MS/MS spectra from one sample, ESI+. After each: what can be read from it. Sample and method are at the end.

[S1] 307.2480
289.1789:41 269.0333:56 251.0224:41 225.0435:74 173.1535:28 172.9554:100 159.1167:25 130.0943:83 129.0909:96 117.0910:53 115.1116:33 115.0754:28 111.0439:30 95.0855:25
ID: Tentative composition C16H35O5+. Retention time: 539 s.

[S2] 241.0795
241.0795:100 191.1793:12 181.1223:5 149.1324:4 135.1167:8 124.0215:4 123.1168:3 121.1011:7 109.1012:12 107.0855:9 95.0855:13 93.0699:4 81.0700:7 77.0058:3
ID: Formula: undetermined. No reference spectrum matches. Retention time: 568 s.

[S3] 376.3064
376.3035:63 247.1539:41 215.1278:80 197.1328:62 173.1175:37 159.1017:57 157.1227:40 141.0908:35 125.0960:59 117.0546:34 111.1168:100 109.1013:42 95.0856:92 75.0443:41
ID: Likely formula C20H38O5 ([M+NH4]+, ion C20H42NO5+). Retention time: 671 s.
Assigned peaks: 75.0443 C3H7O2+; 95.0856 C7H11+; 109.1013 C8H13+; 111.1168 C8H15+; 117.0546 C5H9O3+; 125.0960 C8H13O+; 141.0908 C8H13O2+; 157.1227 C9H17O2+; 159.1017 C8H15O3+; 173.1175 C9H17O3+; 197.1328 C15H17+; 247.1539 C12H23O5+; 376.3035 C20H42NO5+ precursor

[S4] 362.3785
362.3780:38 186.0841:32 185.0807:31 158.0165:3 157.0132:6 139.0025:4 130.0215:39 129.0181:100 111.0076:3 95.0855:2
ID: By mass alone: 157.0132 C6H5O5+, 129.0181 C5H5O4+. Formula: undetermined. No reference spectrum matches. Retention time: 633 s.

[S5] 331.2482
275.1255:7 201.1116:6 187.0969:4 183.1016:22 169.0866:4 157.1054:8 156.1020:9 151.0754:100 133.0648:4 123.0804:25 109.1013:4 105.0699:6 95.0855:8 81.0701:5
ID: Likely formula C18H34O5 ([M+H]+, ion C18H35O5+). Retention time: 634 s.
Assigned peaks: 81.0701 C6H9+; 95.0855 C7H11+; 105.0699 C8H9+; 123.0804 C8H11O+; 133.0648 C9H9O+; 151.0754 C9H11O2+; 201.1116 C10H17O4+

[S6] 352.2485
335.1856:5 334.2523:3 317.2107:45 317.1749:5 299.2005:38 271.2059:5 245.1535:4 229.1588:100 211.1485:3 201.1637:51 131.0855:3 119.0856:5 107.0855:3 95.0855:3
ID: Likely formula C20H30O4 ([M+NH4]+, ion C20H34NO4+). Retention time: 520 s.
Assigned peaks: 119.0856 C9H11+; 201.1637 C15H21+; 271.2059 C19H27O+ (loss of CH7NO3); 299.2005 C20H27O2+ (loss of 2 H2O + NH3); 317.2107 C20H29O3+ (loss of H2O + NH3)

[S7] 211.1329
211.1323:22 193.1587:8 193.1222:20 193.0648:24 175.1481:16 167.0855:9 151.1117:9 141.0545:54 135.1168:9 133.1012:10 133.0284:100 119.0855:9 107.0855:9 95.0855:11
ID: Likely formula C12H18O3 ([M+H]+, ion C12H19O3+). Retention time: 533 s.

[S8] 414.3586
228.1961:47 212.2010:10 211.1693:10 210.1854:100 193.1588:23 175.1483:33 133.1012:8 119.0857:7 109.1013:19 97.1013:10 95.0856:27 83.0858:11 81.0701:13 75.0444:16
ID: Tentative composition C24H48NO4+. Retention time: 674 s.
Assigned peaks: 75.0444 C3H7O2+; 81.0701 C6H9+; 83.0858 C6H11+; 95.0856 C7H11+; 97.1013 C7H13+; 109.1013 C8H13+; 119.0857 C9H11+; 133.1012 C10H13+; 175.1483 C13H19+; 193.1588 C13H21O+; 210.1854 C13H24NO+; 211.1693 C13H23O2+; 212.2010 C13H26NO+; 228.1961 C13H26NO2+

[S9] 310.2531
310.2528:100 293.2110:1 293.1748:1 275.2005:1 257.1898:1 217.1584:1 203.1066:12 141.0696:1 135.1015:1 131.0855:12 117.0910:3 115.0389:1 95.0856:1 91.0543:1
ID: By mass alone: 141.0696 C11H9+, 131.0855 C10H11+, 91.0543 C7H7+. Formula: undetermined. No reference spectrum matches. Retention time: 592 s.

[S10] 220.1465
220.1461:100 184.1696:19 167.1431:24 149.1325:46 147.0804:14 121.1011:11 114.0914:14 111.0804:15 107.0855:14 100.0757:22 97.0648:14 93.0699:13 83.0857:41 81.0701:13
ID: Tentative composition C11H23ClNO+. Retention time: 563 s.
Assigned peaks: 81.0701 C6H9+; 83.0857 C6H11+; 93.0699 C7H9+; 97.0648 C6H9O+; 100.0757 C5H10NO+; 107.0855 C8H11+; 111.0804 C7H11O+; 114.0914 C6H12NO+; 184.1696 C11H22NO+ (loss of HCl); 220.1461 C11H23ClNO+ precursor

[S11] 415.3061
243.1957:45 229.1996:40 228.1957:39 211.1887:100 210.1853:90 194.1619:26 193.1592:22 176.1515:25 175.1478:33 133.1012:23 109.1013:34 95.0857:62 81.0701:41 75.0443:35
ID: Tentative composition C23H43O6+. Retention time: 673 s.
Assigned peaks: 75.0443 C3H7O2+; 81.0701 C6H9+; 95.0857 C7H11+; 109.1013 C8H13+; 133.1012 C10H13+; 175.1478 C13H19+; 193.1592 C13H21O+; 243.1957 C14H27O3+

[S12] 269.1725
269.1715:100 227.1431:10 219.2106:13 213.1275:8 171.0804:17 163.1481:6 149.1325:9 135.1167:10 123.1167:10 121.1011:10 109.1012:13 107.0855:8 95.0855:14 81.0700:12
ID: Likely formula C13H26O4 ([M+Na]+, ion C13H26NaO4+). Another ion of the same compound would help confirm this. Retention time: 623 s.
Assigned peaks: 81.0700 C6H9+; 95.0855 C7H11+; 107.0855 C8H11+; 109.1012 C8H13+; 121.1011 C9H13+; 123.1167 C9H15+; 135.1167 C10H15+; 149.1325 C11H17+; 163.1481 C12H19+; 269.1715 C13H26NaO4+ precursor

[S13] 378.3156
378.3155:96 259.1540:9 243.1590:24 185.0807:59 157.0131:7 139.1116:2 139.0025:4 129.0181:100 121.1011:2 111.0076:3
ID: By mass alone: 157.0131 C6H5O5+, 129.0181 C5H5O4+. Formula: undetermined. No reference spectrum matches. Retention time: 632 s.

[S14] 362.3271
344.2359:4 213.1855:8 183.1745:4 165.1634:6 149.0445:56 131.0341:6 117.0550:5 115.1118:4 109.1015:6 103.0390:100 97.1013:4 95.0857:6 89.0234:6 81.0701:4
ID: Likely formula C20H40O4 ([M+NH4]+, ion C20H44NO4+). A better scan would help confirm this. Retention time: 677 s.
Assigned peaks: 81.0701 C6H9+; 89.0234 C3H5O3+; 95.0857 C7H11+; 103.0390 C4H7O3+; 109.1015 C8H13+; 117.0550 C5H9O3+; 165.1634 C12H21+; 183.1745 C12H23O+

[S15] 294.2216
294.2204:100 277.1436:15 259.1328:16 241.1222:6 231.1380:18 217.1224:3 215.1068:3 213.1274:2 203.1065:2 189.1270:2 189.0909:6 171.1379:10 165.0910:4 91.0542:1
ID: By mass alone: 91.0542 C7H7+. Formula: undetermined. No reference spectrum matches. Retention time: 545 s.

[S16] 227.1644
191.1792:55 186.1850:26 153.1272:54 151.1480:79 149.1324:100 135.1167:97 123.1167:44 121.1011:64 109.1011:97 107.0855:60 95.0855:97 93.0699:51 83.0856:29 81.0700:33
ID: [M+H]+ of C13H22O3; a weak lead is Methyl dihydrojasmonate, CCCCCC1C(=O)CCC1CC(=O)OC or something close to it. Retention time: 584 s.
Candidates for C13H22O3 [M+H]+, with the chance of each: 0.44 Methyl dihydrojasmonate, CCCCCC1C(=O)CCC1CC(=O)OC; 0.56 none of these
Assigned peaks: 81.0700 C6H9+; 83.0856 C6H11+; 93.0699 C7H9+; 95.0855 C7H11+; 107.0855 C8H11+; 109.1011 C8H13+; 121.1011 C9H13+; 123.1167 C9H15+; 135.1167 C10H15+ (loss of C3H8O3); 149.1324 C11H17+ (loss of C2H6O3); 151.1480 C11H19+ (loss of C2H4O3); 153.1272 C10H17O+ (loss of C3H6O2)

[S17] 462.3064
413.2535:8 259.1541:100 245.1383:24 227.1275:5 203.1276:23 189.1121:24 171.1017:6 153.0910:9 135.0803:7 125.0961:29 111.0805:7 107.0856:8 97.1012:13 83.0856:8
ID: Likely formula C23H40O8 ([M+NH4]+, ion C23H44NO8+). Retention time: 635 s.
Assigned peaks: 83.0856 C6H11+; 97.1012 C7H13+; 107.0856 C8H11+; 111.0805 C7H11O+; 125.0961 C8H13O+; 135.0803 C9H11O+; 153.0910 C9H13O2+; 171.1017 C9H15O3+; 189.1121 C9H17O4+; 203.1276 C10H19O4+; 227.1275 C12H19O4+; 245.1383 C12H21O5+; 259.1541 C13H23O5+; 413.2535 C22H37O7+ (loss of CH7NO)

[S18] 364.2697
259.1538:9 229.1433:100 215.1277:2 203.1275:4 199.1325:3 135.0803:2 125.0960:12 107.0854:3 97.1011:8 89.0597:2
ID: Likely formula C18H34O6 ([M+NH4]+, ion C18H38NO6+). Some main peaks are unassigned, so the spectrum may be mixed. Retention time: 619 s.

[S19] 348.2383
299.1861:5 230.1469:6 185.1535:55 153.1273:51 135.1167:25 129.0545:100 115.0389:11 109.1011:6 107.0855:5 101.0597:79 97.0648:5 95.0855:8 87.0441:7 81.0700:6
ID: [M+NH4]+ of C17H30O6; a weak lead is 6-(5-hexoxy-5-oxopentanoyl)oxyhexanoic acid, CCCCCCOC(=O)CCCC(=O)OCCCCCC(=O)O or something close to it. Likely class: Fatty Acyls. Retention time: 619 s.
Assigned peaks: 81.0700 C6H9+; 87.0441 C4H7O2+; 95.0855 C7H11+; 97.0648 C6H9O+; 101.0597 C5H9O2+; 107.0855 C8H11+; 109.1011 C8H13+; 115.0389 C5H7O3+; 129.0545 C6H9O3+; 135.1167 C10H15+; 153.1273 C10H17O+; 185.1535 C11H21O2+; 299.1861 C16H27O5+ (loss of CH7NO)

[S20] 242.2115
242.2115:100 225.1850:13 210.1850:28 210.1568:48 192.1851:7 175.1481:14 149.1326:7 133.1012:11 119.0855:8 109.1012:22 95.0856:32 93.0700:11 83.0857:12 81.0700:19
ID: Composition C14H28NO2+; not identified further. Retention time: 563 s.
Assigned peaks: 81.0700 C6H9+; 83.0857 C6H11+; 93.0700 C7H9+; 95.0856 C7H11+; 109.1012 C8H13+; 119.0855 C9H11+; 133.1012 C10H13+; 149.1326 C11H17+ (loss of C3H11NO2); 175.1481 C13H19+ (loss of CH9NO2); 210.1850 C13H24NO+ (loss of CH4O); 225.1850 C14H25O2+ (loss of NH3); 242.2115 C14H28NO2+ precursor

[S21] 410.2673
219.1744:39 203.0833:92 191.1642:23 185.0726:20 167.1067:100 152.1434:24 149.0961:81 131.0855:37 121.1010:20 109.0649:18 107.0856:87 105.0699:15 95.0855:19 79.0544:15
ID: Tentative composition C21H41KNO4+. Another ion of the same compound would help confirm this. Retention time: 648 s.
Assigned peaks: 79.0544 C6H7+; 95.0855 C7H11+; 105.0699 C8H9+; 107.0856 C8H11+; 109.0649 C7H9O+; 121.1010 C9H13+; 131.0855 C10H11+; 149.0961 C10H13O+; 152.1434 C10H18N+; 167.1067 C10H15O2+; 185.0726 C11H14K+; 191.1642 C10H23O3+; 203.0833 C11H16KO+; 219.1744 C15H23O+

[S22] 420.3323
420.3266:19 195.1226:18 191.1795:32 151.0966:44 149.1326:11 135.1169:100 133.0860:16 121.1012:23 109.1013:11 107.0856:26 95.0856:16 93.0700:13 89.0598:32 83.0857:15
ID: Likely formula C22H42O6 ([M+NH4]+, ion C22H46NO6+). Retention time: 586 s.
Assigned peaks: 83.0857 C6H11+; 93.0700 C7H9+; 95.0856 C7H11+; 107.0856 C8H11+; 109.1013 C8H13+; 121.1012 C9H13+; 135.1169 C10H15+; 149.1326 C11H17+; 151.0966 C6H15O4+; 191.1795 C14H23+; 195.1226 C8H19O5+

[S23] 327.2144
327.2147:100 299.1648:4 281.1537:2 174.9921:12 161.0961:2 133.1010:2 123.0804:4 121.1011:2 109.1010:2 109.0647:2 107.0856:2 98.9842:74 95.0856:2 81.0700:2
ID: Likely formula C16H32O5 ([M+Na]+, ion C16H32NaO5+). Another ion of the same compound would help confirm this. Retention time: 570 s.
Assigned peaks: 123.0804 C8H11O+; 327.2147 C16H32NaO5+ precursor

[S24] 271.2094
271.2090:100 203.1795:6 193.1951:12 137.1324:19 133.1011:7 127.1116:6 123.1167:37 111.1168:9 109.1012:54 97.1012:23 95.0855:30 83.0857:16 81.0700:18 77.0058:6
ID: Likely formula C16H30OS ([M+H]+, ion C16H31OS+). Retention time: 632 s.
Assigned peaks: 77.0058 C2H5OS+; 81.0700 C6H9+; 83.0857 C6H11+; 95.0855 C7H11+; 97.1012 C7H13+; 109.1012 C8H13+; 111.1168 C8H15+; 123.1167 C9H15+; 127.1116 C8H15O+; 133.1011 C10H13+; 137.1324 C10H17+; 193.1951 C14H25+ (loss of C2H6OS); 203.1795 C15H23+ (loss of CH8OS); 271.2090 C16H31OS+ precursor

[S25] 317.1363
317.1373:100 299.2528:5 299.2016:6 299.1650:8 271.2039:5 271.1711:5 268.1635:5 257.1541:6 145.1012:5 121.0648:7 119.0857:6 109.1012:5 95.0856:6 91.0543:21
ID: Tentative composition C16H22NaO5+. Retention time: 554 s.
Assigned peaks: 91.0543 C7H7+; 95.0856 C7H11+; 109.1012 C8H13+; 119.0857 C9H11+; 121.0648 C8H9O+; 145.1012 C11H13+; 317.1373 C16H22NaO5+ precursor

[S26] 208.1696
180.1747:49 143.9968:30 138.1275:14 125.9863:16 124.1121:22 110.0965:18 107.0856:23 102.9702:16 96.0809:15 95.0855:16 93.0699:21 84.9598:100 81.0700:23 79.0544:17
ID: Tentative composition C13H22NO+. Retention time: 549 s.
Assigned peaks: 79.0544 C6H7+; 81.0700 C6H9+; 93.0699 C7H9+; 95.0855 C7H11+; 96.0809 C6H10N+; 107.0856 C8H11+; 110.0965 C7H12N+ (loss of C6H10O); 124.1121 C8H14N+ (loss of C5H8O); 138.1275 C9H16N+ (loss of C4H6O); 180.1747 C12H22N+ (loss of CO)

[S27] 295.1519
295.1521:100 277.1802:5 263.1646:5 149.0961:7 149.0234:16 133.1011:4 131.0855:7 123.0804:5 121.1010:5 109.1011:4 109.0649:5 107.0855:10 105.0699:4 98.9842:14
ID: Likely formula C14H24O5 ([M+Na]+, ion C14H24NaO5+). Another ion of the same compound would help confirm this. Retention time: 551 s.
Assigned peaks: 105.0699 C8H9+; 107.0855 C8H11+; 109.0649 C7H9O+; 109.1011 C8H13+; 121.1010 C9H13+; 123.0804 C8H11O+; 131.0855 C10H11+; 133.1011 C10H13+; 149.0961 C10H13O+; 295.1521 C14H24NaO5+ precursor

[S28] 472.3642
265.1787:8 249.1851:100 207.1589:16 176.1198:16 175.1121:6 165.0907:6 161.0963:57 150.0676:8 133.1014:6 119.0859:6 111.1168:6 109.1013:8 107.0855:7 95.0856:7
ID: Ranked ion formulas (unconfirmed): C26H50NO6+ (score 0.66, explains 96%). Under C26H50NO6+: peaks explained: 249.1851 C16H25O2+, 207.1589 C10H23O4+, 175.1121 C12H15O+, 165.0907 C10H13O2+, 161.0963 C11H13O+, 133.1014 C10H13+, 119.0859 C9H11+, 111.1168 C8H15+, 109.1013 C8H13+, 107.0855 C8H11+, 95.0856 C7H11+. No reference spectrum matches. Retention time: 673 s.

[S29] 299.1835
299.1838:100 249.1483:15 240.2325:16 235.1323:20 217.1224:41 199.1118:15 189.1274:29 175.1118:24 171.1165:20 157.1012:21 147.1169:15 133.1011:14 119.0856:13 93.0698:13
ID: Likely formula C14H28O5 ([M+Na]+, ion C14H28NaO5+). Another ion of the same compound would help confirm this. Retention time: 522 s.
Assigned peaks: 93.0698 C7H9+; 119.0856 C9H11+; 133.1011 C10H13+; 147.1169 C11H15+; 157.1012 C12H13+; 171.1165 C13H15+; 175.1118 C12H15O+; 189.1274 C13H17O+; 299.1838 C14H28NaO5+ precursor

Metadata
Source given for the study: environmental samples
Acquired on: Q Exactive
Preparation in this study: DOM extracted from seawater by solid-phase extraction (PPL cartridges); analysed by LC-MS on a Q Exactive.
Sample: setting: coral reef; extract: solid-phase extraction (PPL); material: coral reef seawater dissolved organic matter; method: Q Exactive LC-MS
Data set: DOM - Curacao Coral Reef
